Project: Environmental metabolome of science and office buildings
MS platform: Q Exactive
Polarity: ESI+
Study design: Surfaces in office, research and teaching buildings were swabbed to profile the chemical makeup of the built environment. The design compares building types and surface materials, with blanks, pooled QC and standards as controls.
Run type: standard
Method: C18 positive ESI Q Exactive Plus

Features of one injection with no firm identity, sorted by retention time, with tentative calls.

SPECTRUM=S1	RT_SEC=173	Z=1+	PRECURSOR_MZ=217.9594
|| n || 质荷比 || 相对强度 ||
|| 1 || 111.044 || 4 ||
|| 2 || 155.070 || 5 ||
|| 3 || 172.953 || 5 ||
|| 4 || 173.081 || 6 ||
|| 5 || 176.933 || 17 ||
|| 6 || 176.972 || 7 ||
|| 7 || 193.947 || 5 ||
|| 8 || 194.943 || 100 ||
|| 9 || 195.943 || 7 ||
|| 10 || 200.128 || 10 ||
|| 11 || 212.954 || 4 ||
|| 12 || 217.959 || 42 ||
Likely inorganic or metal-containing ion. Confidence 0.80.

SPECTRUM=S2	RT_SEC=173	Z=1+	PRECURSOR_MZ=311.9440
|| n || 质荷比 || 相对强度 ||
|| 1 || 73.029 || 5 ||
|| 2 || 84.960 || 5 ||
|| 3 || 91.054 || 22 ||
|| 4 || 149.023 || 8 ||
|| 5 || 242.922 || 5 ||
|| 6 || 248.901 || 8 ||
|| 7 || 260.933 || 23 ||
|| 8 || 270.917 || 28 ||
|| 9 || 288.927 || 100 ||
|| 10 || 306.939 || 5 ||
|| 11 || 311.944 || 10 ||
Likely inorganic or metal-containing ion. Confidence 0.80.

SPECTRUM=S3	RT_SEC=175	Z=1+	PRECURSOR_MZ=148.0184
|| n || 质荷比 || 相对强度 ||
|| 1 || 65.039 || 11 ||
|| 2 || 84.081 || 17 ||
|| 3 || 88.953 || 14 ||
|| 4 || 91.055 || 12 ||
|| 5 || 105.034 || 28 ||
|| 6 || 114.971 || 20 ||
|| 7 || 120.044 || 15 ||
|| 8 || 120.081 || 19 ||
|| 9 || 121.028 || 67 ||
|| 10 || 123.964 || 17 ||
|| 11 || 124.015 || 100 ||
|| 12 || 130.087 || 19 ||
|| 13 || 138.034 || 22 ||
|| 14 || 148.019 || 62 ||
Low-mass fragments fit 65.039 C5H5+.

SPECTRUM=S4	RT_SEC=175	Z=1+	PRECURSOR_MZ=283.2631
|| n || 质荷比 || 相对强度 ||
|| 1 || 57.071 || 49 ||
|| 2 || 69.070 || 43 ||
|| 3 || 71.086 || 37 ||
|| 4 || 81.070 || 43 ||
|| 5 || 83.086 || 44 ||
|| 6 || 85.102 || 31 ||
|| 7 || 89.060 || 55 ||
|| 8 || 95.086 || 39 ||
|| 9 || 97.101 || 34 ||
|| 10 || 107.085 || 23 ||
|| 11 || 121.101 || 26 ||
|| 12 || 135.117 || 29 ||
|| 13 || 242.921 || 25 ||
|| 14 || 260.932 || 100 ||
The ion is C18H35O2+. Confidence 1.00.
Fragment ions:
  m/z 57.071 C4H9+
  m/z 69.070 C5H9+
  m/z 71.086 C5H11+
  m/z 81.070 C6H9+
  m/z 83.086 C6H11+
  m/z 85.102 C6H13+
  m/z 95.086 C7H11+
  m/z 97.101 C7H13+
  m/z 107.085 C8H11+
  m/z 121.101 C9H13+
  m/z 135.117 C10H15+

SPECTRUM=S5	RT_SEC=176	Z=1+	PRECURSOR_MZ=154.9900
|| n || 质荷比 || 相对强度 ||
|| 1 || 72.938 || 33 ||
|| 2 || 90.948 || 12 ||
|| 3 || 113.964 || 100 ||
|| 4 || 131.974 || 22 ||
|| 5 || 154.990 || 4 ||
Likely inorganic or metal-containing ion. Confidence 0.80.

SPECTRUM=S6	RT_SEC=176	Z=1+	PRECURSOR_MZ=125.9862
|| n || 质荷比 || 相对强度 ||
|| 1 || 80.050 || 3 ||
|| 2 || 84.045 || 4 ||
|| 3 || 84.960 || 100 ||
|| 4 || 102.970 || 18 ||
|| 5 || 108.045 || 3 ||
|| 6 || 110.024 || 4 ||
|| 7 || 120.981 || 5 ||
Likely calcium adduct ion: CaC3H4NO2+. Confidence 0.65.

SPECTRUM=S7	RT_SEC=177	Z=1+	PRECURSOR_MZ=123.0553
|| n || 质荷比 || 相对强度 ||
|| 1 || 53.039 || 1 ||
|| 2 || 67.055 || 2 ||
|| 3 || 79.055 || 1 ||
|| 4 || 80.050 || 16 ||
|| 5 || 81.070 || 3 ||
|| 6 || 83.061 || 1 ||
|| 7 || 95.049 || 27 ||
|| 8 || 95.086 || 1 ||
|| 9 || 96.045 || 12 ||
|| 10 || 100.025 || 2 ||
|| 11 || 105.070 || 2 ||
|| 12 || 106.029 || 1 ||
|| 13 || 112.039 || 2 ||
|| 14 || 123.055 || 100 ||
The ion is C6H7N2O+. Likely class: Pyridines and derivatives. Confidence 1.00.
Fragment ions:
  m/z 53.039 C4H5+
  m/z 67.055 C5H7+
  m/z 80.050 C5H6N+
  m/z 96.045 C5H6NO+
  m/z 106.029 C6H4NO+
  m/z 123.055 C6H7N2O+ precursor

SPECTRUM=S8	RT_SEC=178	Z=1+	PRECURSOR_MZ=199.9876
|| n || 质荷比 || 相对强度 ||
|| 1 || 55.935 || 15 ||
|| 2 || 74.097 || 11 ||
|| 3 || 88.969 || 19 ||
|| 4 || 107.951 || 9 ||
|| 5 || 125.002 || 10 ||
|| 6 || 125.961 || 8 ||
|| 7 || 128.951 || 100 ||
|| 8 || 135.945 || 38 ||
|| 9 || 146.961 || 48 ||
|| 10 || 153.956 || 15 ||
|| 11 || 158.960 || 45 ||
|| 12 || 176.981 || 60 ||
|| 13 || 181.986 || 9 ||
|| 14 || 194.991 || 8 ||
Likely inorganic or metal-containing ion. Confidence 0.80.

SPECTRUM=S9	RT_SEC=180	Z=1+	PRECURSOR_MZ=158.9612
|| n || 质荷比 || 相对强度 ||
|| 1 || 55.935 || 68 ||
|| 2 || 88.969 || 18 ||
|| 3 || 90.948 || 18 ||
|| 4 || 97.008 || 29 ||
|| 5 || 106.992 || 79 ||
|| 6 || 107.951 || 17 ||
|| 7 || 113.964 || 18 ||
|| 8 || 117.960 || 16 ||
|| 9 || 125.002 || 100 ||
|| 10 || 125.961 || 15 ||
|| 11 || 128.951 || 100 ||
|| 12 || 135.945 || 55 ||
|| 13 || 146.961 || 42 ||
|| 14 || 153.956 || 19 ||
Likely inorganic or metal-containing ion. Confidence 0.80.

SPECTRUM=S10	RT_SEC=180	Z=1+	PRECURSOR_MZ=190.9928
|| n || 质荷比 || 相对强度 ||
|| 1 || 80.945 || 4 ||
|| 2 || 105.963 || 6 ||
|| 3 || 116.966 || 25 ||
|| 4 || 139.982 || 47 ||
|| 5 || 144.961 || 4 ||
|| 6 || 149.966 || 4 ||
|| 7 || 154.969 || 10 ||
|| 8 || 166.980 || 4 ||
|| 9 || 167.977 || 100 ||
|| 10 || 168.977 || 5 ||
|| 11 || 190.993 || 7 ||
Likely inorganic or metal-containing ion. Confidence 0.80.

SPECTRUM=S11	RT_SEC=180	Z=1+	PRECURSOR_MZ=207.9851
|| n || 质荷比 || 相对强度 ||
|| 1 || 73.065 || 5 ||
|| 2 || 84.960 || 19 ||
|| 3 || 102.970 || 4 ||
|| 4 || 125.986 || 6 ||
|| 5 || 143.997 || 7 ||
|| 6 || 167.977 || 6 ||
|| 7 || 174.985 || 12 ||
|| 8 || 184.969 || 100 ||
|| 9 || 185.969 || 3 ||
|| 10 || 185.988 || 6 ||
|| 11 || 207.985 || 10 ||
Likely inorganic or metal-containing ion. Confidence 0.80.

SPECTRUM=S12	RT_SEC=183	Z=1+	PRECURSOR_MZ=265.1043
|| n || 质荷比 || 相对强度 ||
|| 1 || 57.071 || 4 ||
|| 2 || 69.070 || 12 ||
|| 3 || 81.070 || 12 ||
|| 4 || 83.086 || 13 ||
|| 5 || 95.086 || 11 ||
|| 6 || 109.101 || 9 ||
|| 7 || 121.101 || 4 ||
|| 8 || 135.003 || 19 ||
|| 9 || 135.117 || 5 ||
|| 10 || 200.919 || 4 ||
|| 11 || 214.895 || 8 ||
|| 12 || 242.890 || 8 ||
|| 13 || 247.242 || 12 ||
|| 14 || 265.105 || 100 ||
C12H18NaO5+; most likely C12H18O5 as [M+Na]+. No structure assigned. Another ion of the same compound would help confirm this. Confidence 0.77.
Fragment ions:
  m/z 57.071 C4H9+
  m/z 69.070 C5H9+
  m/z 81.070 C6H9+
  m/z 83.086 C6H11+
  m/z 95.086 C7H11+
  m/z 109.101 C8H13+
  m/z 121.101 C9H13+
  m/z 135.117 C10H15+
  m/z 265.105 C12H18NaO5+ precursor

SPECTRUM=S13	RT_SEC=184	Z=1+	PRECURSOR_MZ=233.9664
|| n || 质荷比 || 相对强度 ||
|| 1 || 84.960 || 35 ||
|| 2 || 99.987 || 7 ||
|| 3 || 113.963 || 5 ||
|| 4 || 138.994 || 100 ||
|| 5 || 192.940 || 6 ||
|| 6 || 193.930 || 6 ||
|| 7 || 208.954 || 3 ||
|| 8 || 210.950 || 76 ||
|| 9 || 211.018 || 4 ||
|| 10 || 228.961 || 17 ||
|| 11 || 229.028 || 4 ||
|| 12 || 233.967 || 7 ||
Likely inorganic or metal-containing ion. Confidence 0.80.

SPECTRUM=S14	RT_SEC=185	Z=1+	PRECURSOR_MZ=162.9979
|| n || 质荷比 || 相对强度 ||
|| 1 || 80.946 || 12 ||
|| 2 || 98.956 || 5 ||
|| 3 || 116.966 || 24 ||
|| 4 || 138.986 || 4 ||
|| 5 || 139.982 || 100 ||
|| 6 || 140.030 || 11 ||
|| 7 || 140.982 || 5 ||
Likely inorganic or metal-containing ion. Confidence 0.80.

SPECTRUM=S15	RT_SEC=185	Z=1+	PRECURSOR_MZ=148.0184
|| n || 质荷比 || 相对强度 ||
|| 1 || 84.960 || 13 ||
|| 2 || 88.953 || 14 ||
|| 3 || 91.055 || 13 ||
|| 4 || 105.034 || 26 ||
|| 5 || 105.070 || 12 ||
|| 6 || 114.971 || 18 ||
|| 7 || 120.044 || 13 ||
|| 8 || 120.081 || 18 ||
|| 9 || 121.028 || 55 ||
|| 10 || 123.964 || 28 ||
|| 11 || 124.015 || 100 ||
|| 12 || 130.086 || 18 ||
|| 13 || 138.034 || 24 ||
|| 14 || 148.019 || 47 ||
No confident match or formula.

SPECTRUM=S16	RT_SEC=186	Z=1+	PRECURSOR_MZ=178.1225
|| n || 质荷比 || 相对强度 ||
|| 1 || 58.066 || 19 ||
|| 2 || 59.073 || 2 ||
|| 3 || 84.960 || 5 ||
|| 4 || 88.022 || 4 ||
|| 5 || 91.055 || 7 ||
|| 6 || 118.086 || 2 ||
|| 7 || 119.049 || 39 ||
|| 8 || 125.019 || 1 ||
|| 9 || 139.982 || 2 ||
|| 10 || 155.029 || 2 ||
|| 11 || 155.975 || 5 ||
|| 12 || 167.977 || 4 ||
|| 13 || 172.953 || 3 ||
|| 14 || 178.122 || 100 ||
C11H16NO+; most likely C11H15NO as [M+H]+. No structure assigned. A better scan would help confirm this. Confidence 0.82.
Fragment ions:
  m/z 58.066 C3H8N+
  m/z 91.055 C7H7+
  m/z 119.049 C8H7O+
  m/z 178.122 C11H16NO+ precursor

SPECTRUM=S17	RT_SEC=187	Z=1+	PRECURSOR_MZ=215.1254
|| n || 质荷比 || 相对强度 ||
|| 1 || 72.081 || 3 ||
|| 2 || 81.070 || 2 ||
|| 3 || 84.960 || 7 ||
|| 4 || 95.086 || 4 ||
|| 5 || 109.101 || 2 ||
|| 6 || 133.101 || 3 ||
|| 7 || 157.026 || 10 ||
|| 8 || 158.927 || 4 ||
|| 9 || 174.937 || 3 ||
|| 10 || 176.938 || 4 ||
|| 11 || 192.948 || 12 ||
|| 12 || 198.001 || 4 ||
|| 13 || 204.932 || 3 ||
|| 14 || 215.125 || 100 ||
Ion formula probably C9H20NaO4+. The call may need more than this one scan.

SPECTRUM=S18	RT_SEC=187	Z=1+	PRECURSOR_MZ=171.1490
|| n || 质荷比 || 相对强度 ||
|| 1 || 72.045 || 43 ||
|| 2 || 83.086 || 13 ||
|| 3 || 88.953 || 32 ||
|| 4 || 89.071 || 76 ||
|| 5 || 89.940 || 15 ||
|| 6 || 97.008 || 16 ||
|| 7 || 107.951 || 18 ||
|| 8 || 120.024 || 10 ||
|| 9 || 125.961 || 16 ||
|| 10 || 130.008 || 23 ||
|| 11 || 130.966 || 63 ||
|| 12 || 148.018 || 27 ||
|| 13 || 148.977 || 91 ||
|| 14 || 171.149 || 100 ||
Ion formula probably C9H19N2O+. Some main peaks are unassigned, so the spectrum may be mixed.

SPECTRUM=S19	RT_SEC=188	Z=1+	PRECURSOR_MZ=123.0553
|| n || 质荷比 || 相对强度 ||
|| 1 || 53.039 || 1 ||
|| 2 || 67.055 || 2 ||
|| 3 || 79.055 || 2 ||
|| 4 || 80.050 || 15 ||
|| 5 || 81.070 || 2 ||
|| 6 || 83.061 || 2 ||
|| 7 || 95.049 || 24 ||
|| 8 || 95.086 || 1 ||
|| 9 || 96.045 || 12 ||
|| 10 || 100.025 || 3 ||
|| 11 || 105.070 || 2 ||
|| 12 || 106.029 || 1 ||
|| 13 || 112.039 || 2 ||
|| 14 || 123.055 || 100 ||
The ion is C6H7N2O+.

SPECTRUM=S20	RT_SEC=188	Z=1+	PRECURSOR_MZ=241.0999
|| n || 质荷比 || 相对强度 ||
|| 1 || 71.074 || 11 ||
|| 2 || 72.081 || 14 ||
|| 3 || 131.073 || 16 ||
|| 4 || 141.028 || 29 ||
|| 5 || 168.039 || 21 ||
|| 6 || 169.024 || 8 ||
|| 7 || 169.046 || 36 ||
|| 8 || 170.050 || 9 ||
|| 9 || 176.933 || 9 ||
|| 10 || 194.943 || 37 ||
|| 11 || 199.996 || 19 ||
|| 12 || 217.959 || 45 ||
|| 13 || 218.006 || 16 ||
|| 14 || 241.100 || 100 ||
Low-mass fragments fit 72.081 C4H10N+.

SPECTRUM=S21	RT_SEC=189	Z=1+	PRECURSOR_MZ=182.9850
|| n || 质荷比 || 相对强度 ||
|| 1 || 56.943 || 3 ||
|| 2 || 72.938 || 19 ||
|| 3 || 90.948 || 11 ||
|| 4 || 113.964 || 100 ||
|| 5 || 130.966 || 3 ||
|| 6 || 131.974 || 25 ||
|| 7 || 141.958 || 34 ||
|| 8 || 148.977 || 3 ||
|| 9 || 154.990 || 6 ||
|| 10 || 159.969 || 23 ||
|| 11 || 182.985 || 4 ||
Likely inorganic or metal-containing ion. Confidence 0.80.

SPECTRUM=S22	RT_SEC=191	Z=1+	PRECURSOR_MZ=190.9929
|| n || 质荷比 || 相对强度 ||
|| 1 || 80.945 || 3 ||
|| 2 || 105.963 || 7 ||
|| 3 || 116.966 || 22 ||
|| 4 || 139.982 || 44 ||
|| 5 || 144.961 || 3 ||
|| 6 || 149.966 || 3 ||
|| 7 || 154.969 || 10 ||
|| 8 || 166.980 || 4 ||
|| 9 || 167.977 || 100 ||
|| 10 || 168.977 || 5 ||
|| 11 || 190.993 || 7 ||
Likely inorganic or metal-containing ion. Confidence 0.80.

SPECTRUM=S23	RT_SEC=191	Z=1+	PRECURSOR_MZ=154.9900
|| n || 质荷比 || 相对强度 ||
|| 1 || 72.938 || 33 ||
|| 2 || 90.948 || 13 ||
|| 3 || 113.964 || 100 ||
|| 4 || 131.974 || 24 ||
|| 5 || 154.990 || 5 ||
Likely inorganic or metal-containing ion. Confidence 0.80.

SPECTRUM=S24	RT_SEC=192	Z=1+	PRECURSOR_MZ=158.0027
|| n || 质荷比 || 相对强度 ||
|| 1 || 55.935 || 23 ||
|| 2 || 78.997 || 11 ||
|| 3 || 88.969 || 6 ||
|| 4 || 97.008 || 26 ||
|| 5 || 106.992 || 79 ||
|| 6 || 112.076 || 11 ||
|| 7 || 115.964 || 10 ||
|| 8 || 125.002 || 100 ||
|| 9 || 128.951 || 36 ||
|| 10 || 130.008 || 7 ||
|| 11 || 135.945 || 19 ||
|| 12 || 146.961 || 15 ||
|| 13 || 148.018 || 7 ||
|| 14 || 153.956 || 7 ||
Unassigned.

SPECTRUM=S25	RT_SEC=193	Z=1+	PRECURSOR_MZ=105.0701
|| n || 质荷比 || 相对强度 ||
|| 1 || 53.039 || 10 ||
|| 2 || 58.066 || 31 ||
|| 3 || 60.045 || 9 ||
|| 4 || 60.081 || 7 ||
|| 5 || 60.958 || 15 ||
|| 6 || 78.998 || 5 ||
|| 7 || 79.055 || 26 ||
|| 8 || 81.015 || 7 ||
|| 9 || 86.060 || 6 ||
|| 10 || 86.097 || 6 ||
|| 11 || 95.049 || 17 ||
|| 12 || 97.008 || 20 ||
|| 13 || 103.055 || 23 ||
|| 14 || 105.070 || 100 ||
Low-mass fragments fit 103.055 C8H7+, 79.055 C6H7+, 53.039 C4H5+.

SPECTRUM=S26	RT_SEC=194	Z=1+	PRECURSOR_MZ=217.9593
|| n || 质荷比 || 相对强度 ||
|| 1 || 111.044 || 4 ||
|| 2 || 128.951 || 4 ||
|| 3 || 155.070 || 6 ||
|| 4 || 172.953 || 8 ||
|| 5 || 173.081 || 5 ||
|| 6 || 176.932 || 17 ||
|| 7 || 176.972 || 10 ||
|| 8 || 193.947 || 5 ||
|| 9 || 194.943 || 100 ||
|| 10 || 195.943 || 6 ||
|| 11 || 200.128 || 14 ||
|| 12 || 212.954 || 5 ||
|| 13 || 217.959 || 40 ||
Likely inorganic or metal-containing ion. Confidence 0.80.

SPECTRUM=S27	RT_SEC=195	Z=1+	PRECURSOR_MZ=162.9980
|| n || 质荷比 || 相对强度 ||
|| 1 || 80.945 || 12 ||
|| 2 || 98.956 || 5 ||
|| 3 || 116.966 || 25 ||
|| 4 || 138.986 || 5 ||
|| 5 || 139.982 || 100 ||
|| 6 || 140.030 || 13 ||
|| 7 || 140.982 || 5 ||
Likely inorganic or metal-containing ion. Confidence 0.80.

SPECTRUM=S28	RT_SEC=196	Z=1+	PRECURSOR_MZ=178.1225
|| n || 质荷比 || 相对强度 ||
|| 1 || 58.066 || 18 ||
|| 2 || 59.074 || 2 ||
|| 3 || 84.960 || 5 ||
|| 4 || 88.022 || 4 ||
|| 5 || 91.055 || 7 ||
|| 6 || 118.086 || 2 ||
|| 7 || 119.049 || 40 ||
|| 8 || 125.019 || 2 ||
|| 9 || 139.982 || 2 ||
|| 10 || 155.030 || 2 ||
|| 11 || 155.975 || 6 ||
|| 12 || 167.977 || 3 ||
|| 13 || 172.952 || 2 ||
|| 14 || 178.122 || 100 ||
C11H16NO+; most likely C11H15NO as [M+H]+. No structure assigned. A better scan would help confirm this. Confidence 0.87.
Fragment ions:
  m/z 58.066 C3H8N+
  m/z 91.055 C7H7+
  m/z 119.049 C8H7O+
  m/z 178.122 C11H16NO+ precursor

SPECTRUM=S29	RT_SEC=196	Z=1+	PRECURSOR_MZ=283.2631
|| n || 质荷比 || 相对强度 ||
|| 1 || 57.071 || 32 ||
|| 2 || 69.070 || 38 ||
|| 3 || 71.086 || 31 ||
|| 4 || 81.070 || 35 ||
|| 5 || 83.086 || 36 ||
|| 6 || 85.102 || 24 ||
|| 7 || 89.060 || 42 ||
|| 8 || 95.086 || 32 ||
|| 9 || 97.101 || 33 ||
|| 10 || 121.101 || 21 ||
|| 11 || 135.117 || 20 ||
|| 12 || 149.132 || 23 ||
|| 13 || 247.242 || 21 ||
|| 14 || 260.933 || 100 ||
The ion is C18H35O2+. Confidence 1.00.
Fragment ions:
  m/z 57.071 C4H9+
  m/z 69.070 C5H9+
  m/z 71.086 C5H11+
  m/z 81.070 C6H9+
  m/z 83.086 C6H11+
  m/z 85.102 C6H13+
  m/z 95.086 C7H11+
  m/z 97.101 C7H13+
  m/z 121.101 C9H13+
  m/z 135.117 C10H15+
  m/z 149.132 C11H17+
  m/z 247.242 C18H31+
